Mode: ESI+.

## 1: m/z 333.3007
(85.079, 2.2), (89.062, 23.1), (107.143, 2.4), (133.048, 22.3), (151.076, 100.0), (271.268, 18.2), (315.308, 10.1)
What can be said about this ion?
The ion is C19H41O4+. This scan alone may not settle the call. RT 8.9 min.

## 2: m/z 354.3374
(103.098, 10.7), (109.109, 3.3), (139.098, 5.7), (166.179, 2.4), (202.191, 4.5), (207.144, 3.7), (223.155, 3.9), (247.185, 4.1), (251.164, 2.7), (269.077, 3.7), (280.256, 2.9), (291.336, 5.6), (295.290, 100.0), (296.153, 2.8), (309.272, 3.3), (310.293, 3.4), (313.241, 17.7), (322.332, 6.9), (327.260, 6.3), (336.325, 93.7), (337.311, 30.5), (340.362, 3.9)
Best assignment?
The ion is C22H44NO2+. RT 8.9 min.

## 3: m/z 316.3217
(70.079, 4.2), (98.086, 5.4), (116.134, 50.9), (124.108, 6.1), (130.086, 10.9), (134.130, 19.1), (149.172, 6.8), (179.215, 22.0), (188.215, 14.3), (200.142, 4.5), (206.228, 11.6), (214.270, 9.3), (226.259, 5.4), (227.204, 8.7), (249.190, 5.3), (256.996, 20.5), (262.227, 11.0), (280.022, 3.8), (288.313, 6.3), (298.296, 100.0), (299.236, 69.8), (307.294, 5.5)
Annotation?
Tentative composition C19H42NO2+. Much of the strong signal is not assigned to this ion. RT 8.9 min.

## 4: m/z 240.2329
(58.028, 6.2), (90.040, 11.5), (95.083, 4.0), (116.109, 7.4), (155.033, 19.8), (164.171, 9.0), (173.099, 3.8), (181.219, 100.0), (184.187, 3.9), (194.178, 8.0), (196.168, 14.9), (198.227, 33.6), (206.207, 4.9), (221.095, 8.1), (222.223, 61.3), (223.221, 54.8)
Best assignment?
Tentative composition C15H30NO+. Much of the strong signal is not assigned to this ion. RT 9.0 min.

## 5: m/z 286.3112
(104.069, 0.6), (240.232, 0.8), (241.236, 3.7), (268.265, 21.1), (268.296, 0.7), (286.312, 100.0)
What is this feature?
Tentative composition C18H40NO+. This scan alone may not settle the call. RT 9.0 min.

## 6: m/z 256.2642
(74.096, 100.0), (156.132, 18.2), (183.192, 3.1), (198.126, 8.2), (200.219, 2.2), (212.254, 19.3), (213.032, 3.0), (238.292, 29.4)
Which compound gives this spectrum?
Tentative composition C16H34NO+. This scan alone may not settle the call. RT 9.0 min.
Peak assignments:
  74.096 C4H12N+

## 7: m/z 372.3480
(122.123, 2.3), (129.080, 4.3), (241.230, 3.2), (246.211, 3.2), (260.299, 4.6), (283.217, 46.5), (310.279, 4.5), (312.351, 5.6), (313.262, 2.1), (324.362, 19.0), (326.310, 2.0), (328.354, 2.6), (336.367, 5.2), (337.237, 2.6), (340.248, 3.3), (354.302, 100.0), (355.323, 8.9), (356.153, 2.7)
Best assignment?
Tentative composition C22H46NO3+. Much of the strong signal is not assigned to this ion. RT 9.0 min.

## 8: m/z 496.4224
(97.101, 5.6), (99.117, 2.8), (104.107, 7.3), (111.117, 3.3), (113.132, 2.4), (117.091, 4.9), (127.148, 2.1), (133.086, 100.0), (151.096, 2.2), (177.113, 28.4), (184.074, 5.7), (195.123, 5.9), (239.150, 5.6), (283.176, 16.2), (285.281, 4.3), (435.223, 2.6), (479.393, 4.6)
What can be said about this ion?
Tentatively 3,6,9,12,15,18-Hexaoxadotriacontan-1-ol, CCCCCCCCCCCCCCOCCOCCOCCOCCOCCOCCO or a related isomer (C26H54O7, [M+NH4]+). Class: Organooxygen compounds. RT 9.1 min.
Candidates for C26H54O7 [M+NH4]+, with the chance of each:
  3,6,9,12,15,18-Hexaoxadotriacontan-1-ol, CCCCCCCCCCCCCCOCCOCCOCCOCCOCCOCCO 0.41
  CCCCCCCCCCCCC(C)OCCOCCOCCOCCOCCOCCO (in silico) 0.07
  something else 0.52
Peak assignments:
  97.101 C7H13+
  117.091 C6H13O2+
  195.123 C8H19O5+
  239.150 C10H23O6+
  283.176 C12H27O7+

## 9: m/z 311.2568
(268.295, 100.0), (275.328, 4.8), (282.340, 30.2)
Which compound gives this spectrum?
Tentative composition C17H36NaO3+. This ion alone may not settle the call. Much of the strong signal is not assigned to this ion. RT 9.1 min.

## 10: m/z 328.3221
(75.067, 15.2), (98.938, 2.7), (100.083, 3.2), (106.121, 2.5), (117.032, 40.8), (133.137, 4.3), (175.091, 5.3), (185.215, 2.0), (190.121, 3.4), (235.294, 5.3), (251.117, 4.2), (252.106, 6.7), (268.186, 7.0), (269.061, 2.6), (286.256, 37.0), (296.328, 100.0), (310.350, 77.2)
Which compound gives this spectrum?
Tentative composition C20H42NO2+. Much of the strong signal is not assigned to this ion. RT 9.2 min.

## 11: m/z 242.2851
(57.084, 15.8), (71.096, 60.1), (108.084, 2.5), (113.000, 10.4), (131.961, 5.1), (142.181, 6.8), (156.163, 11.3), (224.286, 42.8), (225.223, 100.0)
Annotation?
Tentative composition C16H36N+. Much of the strong signal is not assigned to this ion. RT 9.2 min.

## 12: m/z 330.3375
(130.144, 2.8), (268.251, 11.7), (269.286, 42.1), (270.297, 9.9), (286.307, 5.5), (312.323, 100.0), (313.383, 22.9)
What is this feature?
Tentative composition C20H44NO2+. RT 9.2 min.

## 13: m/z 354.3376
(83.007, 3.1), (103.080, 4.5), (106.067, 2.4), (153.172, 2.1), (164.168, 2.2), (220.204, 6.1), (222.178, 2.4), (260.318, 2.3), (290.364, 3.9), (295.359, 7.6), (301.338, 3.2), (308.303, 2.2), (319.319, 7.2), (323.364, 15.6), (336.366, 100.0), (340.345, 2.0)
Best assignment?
Tentative composition C22H44NO2+. This scan alone may not settle the call. Much of the strong signal is not assigned to this ion. RT 9.2 min.

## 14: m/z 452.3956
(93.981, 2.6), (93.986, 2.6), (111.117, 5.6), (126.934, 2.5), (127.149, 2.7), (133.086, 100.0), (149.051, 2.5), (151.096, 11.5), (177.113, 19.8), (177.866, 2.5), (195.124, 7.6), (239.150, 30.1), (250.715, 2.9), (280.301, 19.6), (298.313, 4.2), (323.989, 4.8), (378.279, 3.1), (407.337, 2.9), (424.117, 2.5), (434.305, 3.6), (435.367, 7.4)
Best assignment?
Tentatively CCCCCCCCCCCCCCOCCOCCOCCOCCOCCO or a related isomer (C24H50O6, [M+NH4]+). RT 9.3 min.
Candidates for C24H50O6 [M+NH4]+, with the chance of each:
  CCCCCCCCCCCCCCOCCOCCOCCOCCOCCO 0.70
  something else 0.30
Peak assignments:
  111.117 C8H15+
  151.096 C6H15O4+
  195.124 C8H19O5+
  239.150 C10H23O6+

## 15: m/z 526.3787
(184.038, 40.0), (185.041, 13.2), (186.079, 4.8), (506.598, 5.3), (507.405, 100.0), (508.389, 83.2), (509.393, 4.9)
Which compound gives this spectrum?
The ion is C26H55NO7P+. The selected precursor is its M+2 isotope peak. RT 9.3 min.

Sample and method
Sample origin: Homo sapiens
Instrument: LTQ Orbitrap Velos
Strain: HEK293T
Material: cells
Time: 48 h
Treatment: viral protein NSP5 C145A mutant plasmid
Title: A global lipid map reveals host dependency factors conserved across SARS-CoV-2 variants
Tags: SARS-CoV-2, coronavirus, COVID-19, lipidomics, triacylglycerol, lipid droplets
